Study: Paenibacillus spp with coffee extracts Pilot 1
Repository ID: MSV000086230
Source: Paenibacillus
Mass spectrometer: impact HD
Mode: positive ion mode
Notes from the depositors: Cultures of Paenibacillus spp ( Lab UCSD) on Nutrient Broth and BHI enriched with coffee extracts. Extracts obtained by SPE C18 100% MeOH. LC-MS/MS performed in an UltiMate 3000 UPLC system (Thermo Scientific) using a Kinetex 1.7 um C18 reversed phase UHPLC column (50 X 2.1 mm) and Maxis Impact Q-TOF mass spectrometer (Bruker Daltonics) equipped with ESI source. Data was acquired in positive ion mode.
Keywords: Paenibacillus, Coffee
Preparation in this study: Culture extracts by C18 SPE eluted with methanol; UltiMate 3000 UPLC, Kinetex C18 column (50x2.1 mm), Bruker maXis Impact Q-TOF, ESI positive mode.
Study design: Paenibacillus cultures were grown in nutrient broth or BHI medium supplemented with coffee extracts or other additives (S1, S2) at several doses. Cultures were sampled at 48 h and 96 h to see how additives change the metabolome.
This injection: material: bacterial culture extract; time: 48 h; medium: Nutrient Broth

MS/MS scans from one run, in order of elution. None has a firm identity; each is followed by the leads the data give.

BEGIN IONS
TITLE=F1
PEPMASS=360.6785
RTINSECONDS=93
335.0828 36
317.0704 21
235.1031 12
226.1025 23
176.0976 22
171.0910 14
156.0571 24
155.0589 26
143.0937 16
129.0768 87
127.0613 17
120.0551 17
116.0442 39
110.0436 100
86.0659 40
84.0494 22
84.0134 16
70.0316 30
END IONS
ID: No confident formula. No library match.

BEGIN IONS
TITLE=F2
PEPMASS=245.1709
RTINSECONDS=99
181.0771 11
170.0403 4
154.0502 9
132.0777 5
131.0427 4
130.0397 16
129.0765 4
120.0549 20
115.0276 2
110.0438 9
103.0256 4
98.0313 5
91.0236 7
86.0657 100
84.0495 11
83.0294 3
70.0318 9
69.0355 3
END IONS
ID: No confident formula. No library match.

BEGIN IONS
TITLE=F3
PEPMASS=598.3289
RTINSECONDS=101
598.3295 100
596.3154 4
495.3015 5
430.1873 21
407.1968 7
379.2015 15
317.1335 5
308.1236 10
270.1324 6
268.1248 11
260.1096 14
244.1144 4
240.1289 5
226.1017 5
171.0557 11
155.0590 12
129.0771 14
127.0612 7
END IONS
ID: No confident formula. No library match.

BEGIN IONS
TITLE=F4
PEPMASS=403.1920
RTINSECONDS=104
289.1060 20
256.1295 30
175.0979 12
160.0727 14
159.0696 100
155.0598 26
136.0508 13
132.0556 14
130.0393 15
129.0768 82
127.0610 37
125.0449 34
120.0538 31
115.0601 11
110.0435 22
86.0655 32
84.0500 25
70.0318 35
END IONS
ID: Small ions: 132.0556 C7H6N3+, 130.0393 C7H4N3+. No confident formula. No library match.

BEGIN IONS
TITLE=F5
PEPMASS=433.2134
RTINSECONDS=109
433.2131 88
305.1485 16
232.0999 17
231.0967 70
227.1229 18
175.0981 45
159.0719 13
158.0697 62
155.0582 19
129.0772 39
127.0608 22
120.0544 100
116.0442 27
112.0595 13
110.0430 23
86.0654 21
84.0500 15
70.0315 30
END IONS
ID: No confident formula. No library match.

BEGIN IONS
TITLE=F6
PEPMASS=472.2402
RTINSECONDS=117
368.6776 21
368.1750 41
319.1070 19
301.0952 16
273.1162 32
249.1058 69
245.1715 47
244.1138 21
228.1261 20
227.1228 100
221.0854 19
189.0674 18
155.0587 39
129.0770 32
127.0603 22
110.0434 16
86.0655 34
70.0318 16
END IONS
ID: No confident formula. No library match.

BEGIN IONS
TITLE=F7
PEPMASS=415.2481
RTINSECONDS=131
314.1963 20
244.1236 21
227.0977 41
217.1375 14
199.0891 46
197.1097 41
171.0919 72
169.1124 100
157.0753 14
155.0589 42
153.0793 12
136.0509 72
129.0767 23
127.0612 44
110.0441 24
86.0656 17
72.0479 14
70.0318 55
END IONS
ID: Small ions: 171.0919 C11H11N2+, 157.0753 C10H9N2+. No confident formula. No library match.

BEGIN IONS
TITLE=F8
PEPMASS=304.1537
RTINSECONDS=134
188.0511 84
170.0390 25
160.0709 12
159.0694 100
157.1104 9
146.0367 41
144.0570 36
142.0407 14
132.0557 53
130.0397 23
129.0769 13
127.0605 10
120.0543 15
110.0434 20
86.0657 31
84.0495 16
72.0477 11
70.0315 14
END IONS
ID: Small ions: 132.0557 C7H6N3+, 130.0397 C7H4N3+. No confident formula. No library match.

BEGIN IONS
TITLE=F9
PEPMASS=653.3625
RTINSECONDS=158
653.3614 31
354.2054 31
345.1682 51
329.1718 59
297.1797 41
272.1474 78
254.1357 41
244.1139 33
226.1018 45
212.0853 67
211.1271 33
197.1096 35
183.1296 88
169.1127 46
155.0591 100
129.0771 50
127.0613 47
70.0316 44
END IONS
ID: No confident formula. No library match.

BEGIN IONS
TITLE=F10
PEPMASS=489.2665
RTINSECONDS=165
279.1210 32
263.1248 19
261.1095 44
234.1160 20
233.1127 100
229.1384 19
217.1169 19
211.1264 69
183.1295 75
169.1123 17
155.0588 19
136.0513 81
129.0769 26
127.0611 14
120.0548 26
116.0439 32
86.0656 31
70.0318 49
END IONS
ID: No confident formula. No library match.

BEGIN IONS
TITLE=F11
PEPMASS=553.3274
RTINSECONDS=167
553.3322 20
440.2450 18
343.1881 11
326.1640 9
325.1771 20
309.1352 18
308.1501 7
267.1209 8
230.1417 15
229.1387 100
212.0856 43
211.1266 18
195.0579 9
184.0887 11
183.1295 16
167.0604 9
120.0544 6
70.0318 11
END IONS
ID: No confident formula. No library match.

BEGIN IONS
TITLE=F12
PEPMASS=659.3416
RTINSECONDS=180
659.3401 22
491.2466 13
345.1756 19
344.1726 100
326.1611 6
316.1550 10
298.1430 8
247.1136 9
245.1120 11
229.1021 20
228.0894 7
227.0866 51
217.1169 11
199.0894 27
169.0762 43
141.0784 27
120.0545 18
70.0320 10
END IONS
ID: Ion formula probably C32H47N6O9+. The call may need more than this one scan.
Annotated peaks: 659.3401: precursor; 491.2466: C19H35N6O9+; 344.1726: C17H22N5O3+; 298.1430: C18H20NO3+; 169.0762: C11H9N2+
Chance of each structure for C32H46N6O9 [M+H]+: CC(N)C(=O)N1CCCC1C(=O)NC(Cc1ccccc1)C(=O)N1CCCC1C(=O)NC(CCC(=O)O)C(=O)NC(C(=O)O)C(C)C (in silico): 0.15; something else: 0.85

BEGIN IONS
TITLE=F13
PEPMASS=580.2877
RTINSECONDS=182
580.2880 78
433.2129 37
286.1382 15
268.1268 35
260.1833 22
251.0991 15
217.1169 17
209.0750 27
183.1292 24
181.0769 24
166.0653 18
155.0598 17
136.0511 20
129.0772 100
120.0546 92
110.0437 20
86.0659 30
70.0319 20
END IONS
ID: No confident formula. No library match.

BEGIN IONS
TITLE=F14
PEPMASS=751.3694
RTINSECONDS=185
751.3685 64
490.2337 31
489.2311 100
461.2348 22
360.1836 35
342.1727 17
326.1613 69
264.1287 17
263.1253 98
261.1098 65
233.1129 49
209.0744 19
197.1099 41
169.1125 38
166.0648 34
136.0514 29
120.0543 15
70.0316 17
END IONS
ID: Ion formula probably C38H51N6O10+. The call may need more than this one scan.
Annotated peaks: 751.3685: precursor; 489.2311: C19H33N6O9+; 461.2348: C18H33N6O8+; 263.1253: C11H15N6O2+; 261.1098: C11H13N6O2+; 233.1129: C9H17N2O5+; 166.0648: C12H8N+
Chance of each structure for C38H50N6O10 [M+H]+: CC(C)C(NC(=O)C1CCCN1C(=O)C(N)Cc1ccc(O)cc1)C(=O)NC(CCC(=O)O)C(=O)N1CCCC1C(=O)NC(Cc1ccccc1)C(=O)O: 0.42; something else: 0.58

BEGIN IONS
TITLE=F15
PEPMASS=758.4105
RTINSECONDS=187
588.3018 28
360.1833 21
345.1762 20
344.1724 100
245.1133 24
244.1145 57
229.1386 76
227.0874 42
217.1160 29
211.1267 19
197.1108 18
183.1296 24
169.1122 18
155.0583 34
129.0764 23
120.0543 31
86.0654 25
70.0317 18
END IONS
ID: No confident formula. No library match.

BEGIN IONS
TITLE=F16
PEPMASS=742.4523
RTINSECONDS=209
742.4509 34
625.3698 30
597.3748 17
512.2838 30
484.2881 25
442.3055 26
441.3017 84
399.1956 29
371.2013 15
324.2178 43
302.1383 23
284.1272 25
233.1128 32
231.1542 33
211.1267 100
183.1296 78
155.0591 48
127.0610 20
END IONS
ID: Ion formula probably C38H60N7O8+. The call may need more than this one scan.
Annotated peaks: 742.4509: precursor; 625.3698: C33H49N6O6+; 597.3748: C32H49N6O5+; 512.2838: C22H38N7O7+; 399.1956: C27H27O3+; 371.2013: C26H27O2+; 302.1383: C17H20NO4+; 284.1272: C17H18NO3+; 233.1128: C9H17N2O5+; 127.0610: C4H7N4O+
Chance of each structure for C38H59N7O8 [M+H]+: CCC(C)C(NC(=O)C(NC(=O)C1CCCN1C(=O)C(Cc1ccccc1)NC(=O)C1CCCN1C(=O)CN)C(C)CC)C(=O)NC(C(=O)O)C(C)C: 0.11; CCC(C)C(NC(=O)C1CCCN1C(=O)C(Cc1ccccc1)NC(=O)C1CCCN1C(=O)CN)C(=O)NC(CC(C)C)C(=O)NC(C(=O)O)C(C)C: 0.06; something else: 0.83

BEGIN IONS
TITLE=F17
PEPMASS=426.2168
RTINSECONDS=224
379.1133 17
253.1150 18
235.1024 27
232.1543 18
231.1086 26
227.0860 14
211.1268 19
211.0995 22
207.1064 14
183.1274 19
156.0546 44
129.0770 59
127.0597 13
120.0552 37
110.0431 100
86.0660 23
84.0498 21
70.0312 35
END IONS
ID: No confident formula. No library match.

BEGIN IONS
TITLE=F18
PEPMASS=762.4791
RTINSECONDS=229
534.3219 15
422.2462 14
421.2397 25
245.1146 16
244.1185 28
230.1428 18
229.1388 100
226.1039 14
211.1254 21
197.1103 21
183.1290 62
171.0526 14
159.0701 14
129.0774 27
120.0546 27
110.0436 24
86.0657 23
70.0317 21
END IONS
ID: No confident formula. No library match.

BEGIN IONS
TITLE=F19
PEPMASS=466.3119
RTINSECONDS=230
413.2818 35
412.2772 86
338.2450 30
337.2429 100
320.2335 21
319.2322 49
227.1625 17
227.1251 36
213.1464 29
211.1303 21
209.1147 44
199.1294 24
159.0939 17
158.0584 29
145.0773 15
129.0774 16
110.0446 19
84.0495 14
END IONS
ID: No confident formula. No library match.

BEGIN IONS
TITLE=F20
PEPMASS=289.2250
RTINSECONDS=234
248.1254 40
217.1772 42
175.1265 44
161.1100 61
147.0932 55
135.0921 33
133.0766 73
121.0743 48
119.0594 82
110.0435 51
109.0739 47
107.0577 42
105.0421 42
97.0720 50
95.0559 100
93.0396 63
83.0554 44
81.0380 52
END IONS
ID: No confident formula. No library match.

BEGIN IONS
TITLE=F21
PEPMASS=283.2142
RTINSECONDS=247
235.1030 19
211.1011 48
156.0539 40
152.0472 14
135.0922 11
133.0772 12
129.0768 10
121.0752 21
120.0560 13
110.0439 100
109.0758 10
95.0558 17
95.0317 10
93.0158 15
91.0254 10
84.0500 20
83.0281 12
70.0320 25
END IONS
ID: Small ions: 135.0922 C8H11N2+, 109.0758 C6H9N2+. No confident formula. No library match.

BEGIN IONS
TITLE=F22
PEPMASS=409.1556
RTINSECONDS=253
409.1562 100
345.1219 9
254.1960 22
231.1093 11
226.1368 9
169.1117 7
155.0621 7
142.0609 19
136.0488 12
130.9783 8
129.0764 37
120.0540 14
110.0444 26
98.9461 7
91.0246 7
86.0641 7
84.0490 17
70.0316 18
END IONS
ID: Small ions: 142.0609 C5H8N3O2+. No confident formula. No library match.

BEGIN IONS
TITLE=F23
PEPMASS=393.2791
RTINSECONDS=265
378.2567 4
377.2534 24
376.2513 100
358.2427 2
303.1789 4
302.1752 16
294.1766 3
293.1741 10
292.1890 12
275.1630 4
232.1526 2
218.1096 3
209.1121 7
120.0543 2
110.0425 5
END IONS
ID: Precursor loses NH3 to 376.2513. Candidate ion formulas, none certain: C19H41N2O4S+ (29% of fragment height). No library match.

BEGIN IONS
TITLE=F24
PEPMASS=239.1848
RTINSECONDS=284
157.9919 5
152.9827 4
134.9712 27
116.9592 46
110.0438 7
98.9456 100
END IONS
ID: Reads as inorganic or metal-containing ion.

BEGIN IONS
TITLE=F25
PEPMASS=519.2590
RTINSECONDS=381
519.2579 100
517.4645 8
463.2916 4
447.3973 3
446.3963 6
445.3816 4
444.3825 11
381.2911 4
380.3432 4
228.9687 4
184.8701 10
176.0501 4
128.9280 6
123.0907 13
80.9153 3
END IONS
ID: Ion formula probably C27H34F3N4O3+. This scan alone may not settle the call.
